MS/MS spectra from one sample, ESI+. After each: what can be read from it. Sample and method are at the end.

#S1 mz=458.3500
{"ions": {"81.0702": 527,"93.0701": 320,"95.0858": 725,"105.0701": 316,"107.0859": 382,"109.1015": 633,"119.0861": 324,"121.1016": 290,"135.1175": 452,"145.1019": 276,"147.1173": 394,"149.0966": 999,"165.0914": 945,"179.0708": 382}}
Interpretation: Tentative formulas, best first: C25H48NO6+ (score 0.47, explains 100%). Fragments with one fitting formula: 149.0966 C10H13O+, 147.1173 C11H15+, 145.1019 C11H13+, 135.1175 C10H15+, 121.1016 C9H13+, 119.0861 C9H11+, 109.1015 C8H13+, 107.0859 C8H11+, 105.0701 C8H9+, 95.0858 C7H11+, 93.0701 C7H9+, 81.0702 C6H9+. RT = 5.0 min

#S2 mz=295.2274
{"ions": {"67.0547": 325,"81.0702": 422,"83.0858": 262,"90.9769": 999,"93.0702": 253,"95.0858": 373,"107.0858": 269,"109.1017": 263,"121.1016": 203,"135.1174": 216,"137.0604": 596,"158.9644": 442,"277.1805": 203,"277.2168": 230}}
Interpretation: Likely formula C18H30O3 ([M+H]+, ion C18H31O3+). RT = 5.0 min.
Fragment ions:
  67.0547 C5H7+
  81.0702 C6H9+
  83.0858 C6H11+
  93.0702 C7H9+
  95.0858 C7H11+
  107.0858 C8H11+
  109.1017 C8H13+
  121.1016 C9H13+
  135.1174 C10H15+
  137.0604 C8H9O2+
  277.2168 C18H29O2+ loss of H2O

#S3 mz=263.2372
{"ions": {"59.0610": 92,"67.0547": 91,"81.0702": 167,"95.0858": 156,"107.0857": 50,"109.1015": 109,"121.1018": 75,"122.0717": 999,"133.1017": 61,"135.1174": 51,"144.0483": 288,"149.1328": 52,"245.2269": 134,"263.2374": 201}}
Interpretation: Ion formula C18H31O+; adduct and structure open. RT = 5.0 min

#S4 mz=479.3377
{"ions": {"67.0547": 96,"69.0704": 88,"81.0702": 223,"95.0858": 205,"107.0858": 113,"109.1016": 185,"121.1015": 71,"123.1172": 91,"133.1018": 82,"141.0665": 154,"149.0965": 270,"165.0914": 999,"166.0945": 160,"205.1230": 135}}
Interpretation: Likely formula C28H46O6 ([M+H]+, ion C28H47O6+). RT = 4.9 min.
Fragment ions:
  67.0547 C5H7+
  69.0704 C5H9+
  81.0702 C6H9+
  95.0858 C7H11+
  107.0858 C8H11+
  109.1016 C8H13+
  121.1015 C9H13+
  123.1172 C9H15+
  133.1018 C10H13+
  149.0965 C10H13O+
  165.0914 C10H13O2+
  205.1230 C13H17O2+

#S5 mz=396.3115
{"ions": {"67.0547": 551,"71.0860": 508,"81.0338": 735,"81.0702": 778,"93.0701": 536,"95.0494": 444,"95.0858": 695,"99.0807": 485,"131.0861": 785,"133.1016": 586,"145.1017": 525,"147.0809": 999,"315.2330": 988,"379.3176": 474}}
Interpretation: Likely formula C23H38O4 ([M+NH4]+, ion C23H42NO4+). RT = 5.0 min.
Fragment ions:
  67.0547 C5H7+
  71.0860 C5H11+
  81.0338 C5H5O+
  81.0702 C6H9+
  93.0701 C7H9+
  95.0494 C6H7O+
  95.0858 C7H11+
  99.0807 C6H11O+
  131.0861 C10H11+
  133.1016 C10H13+
  145.1017 C11H13+
  147.0809 C10H11O+
  315.2330 C21H31O2+ loss of C2H11NO2

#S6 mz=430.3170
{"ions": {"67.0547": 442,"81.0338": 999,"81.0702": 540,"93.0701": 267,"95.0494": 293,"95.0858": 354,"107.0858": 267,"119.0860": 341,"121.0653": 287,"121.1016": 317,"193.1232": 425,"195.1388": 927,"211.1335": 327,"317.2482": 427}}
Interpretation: Ion formula probably C23H44NO6+. RT = 4.9 min.
Fragment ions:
  67.0547 C5H7+
  81.0338 C5H5O+
  81.0702 C6H9+
  93.0701 C7H9+
  95.0494 C6H7O+
  95.0858 C7H11+
  107.0858 C8H11+
  119.0860 C9H11+
  121.0653 C8H9O+
  121.1016 C9H13+
  193.1232 C12H17O2+
  195.1388 C12H19O2+
  211.1335 C12H19O3+
  317.2482 C21H33O2+

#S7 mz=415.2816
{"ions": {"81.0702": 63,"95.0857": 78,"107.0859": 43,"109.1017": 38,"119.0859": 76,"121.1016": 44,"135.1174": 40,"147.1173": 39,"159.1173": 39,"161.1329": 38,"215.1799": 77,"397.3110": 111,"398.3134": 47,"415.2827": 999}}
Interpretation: Ion formula C24H40NaO4+; adduct and structure open. A better scan would help confirm this. RT = 4.9 min.
Fragment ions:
  81.0702 C6H9+
  95.0857 C7H11+
  107.0859 C8H11+
  109.1017 C8H13+
  119.0859 C9H11+
  121.1016 C9H13+
  135.1174 C10H15+
  147.1173 C11H15+
  159.1173 C12H15+
  161.1329 C12H17+
  215.1799 C16H23+
  415.2827 precursor

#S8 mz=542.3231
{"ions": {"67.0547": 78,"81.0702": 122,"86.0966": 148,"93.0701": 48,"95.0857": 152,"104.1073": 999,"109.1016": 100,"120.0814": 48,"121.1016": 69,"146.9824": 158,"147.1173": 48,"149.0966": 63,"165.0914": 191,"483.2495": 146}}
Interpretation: Tentatively the lipid LPC 18:2 (C26H50NO7P, [M+Na]+). RT = 5.1 min.
Fragment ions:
  67.0547 C5H7+
  81.0702 C6H9+
  86.0966 C5H12N+
  93.0701 C7H9+
  95.0857 C7H11+
  104.1073 C5H14NO+
  109.1016 C8H13+
  120.0814 C8H10N+
  121.1016 C9H13+
  146.9824 C2H5NaO4P+
  147.1173 C11H15+
  149.0966 C10H13O+
  165.0914 C10H13O2+
  483.2495 C23H41NaO7P+ loss of C3H9N

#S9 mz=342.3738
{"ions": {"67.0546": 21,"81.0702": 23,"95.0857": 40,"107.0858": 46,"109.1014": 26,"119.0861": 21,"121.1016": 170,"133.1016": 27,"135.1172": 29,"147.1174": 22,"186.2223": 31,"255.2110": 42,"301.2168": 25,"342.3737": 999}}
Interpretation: Ion formula probably C22H48NO+. RT = 4.9 min

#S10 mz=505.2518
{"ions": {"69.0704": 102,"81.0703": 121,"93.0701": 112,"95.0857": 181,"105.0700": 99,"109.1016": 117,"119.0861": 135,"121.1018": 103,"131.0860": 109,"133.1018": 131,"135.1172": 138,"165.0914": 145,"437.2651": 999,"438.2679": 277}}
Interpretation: Fragments with one fitting formula: 135.1172 C10H15+, 133.1018 C10H13+, 131.0860 C10H11+, 121.1018 C9H13+, 119.0861 C9H11+, 109.1016 C8H13+, 105.0700 C8H9+, 95.0857 C7H11+, 93.0701 C7H9+, 81.0703 C6H9+, 69.0704 C5H9+. RT = 5.0 min

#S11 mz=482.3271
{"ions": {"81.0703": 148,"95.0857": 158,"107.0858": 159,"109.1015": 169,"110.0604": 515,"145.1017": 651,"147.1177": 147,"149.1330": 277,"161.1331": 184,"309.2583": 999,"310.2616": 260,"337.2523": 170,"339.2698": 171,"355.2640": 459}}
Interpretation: Likely formula C30H43NO4 ([M+H]+, ion C30H44NO4+). Likely class: Steroids and steroid derivatives. RT = 5.2 min.
Structure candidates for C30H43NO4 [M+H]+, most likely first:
  CC(CCC(=O)Nc1ccccc1O)C1CCC2C3CCC4CC(O)CCC4(C)C3CC(=O)C12C (in silico) (7%)
  CC(CCC(=O)Nc1ccc(O)cc1)C1CCC2C3CCC4CC(O)CCC4(C)C3CC(=O)C12C (in silico) (6%)
  something else (87%)
Fragment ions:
  81.0703 C6H9+
  95.0857 C7H11+
  107.0858 C8H11+
  109.1015 C8H13+
  110.0604 C6H8NO+
  145.1017 C11H13+
  147.1177 C11H15+
  149.1330 C11H17+
  161.1331 C12H17+
  309.2583 C23H33+
  337.2523 C24H33O+
  339.2698 C24H35O+
  355.2640 C24H35O2+

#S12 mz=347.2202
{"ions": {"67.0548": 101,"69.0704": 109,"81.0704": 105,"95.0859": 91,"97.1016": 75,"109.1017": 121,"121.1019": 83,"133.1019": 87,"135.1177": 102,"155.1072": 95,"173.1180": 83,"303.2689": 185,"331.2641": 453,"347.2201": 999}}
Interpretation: Ion formula C19H32NaO4+; adduct and structure open. Another ion of the same compound would help confirm this. RT = 5.1 min.
Fragment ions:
  67.0548 C5H7+
  69.0704 C5H9+
  81.0704 C6H9+
  95.0859 C7H11+
  97.1016 C7H13+
  109.1017 C8H13+
  121.1019 C9H13+
  133.1019 C10H13+
  135.1177 C10H15+
  155.1072 C9H15O2+
  173.1180 C9H17O3+
  347.2201 precursor

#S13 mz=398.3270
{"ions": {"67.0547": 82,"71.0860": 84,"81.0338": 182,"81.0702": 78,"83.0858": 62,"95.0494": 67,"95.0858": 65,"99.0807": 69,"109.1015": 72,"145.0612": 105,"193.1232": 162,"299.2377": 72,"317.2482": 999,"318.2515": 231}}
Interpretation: Ion formula probably C23H44NO4+. RT = 5.2 min.
Fragment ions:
  67.0547 C5H7+
  71.0860 C5H11+
  81.0338 C5H5O+
  81.0702 C6H9+
  83.0858 C6H11+
  95.0494 C6H7O+
  95.0858 C7H11+
  99.0807 C6H11O+
  109.1015 C8H13+
  193.1232 C12H17O2+
  299.2377 C21H31O+ loss of C2H13NO3
  317.2482 C21H33O2+ loss of C2H11NO2

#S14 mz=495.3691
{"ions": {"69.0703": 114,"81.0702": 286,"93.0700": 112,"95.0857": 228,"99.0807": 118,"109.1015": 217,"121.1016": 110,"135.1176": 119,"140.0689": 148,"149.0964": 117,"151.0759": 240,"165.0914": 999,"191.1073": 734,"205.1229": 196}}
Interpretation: Likely formula C29H50O6 ([M+H]+, ion C29H51O6+). RT = 4.9 min.
Fragment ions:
  69.0703 C5H9+
  81.0702 C6H9+
  93.0700 C7H9+
  95.0857 C7H11+
  99.0807 C6H11O+
  109.1015 C8H13+
  121.1016 C9H13+
  135.1176 C10H15+
  149.0964 C10H13O+
  151.0759 C9H11O2+
  165.0914 C10H13O2+
  191.1073 C12H15O2+
  205.1229 C13H17O2+

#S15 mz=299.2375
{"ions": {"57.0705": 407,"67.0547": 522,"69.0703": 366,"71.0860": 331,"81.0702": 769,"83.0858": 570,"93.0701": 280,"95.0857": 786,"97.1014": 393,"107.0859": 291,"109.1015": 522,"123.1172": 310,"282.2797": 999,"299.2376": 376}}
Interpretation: Ion formula probably C21H31O+. RT = 5.1 min.
Fragment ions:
  57.0705 C4H9+
  67.0547 C5H7+
  69.0703 C5H9+
  71.0860 C5H11+
  81.0702 C6H9+
  83.0858 C6H11+
  93.0701 C7H9+
  95.0857 C7H11+
  97.1014 C7H13+
  107.0859 C8H11+
  109.1015 C8H13+
  123.1172 C9H15+
  299.2376 precursor

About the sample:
Species: Homo sapiens
Acquired on: Q Exactive
Material form: lyophilized
Extract: methanol-water (1:1)
Method: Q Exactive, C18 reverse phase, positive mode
Material: feces
Treatment: omnivore diet
Project: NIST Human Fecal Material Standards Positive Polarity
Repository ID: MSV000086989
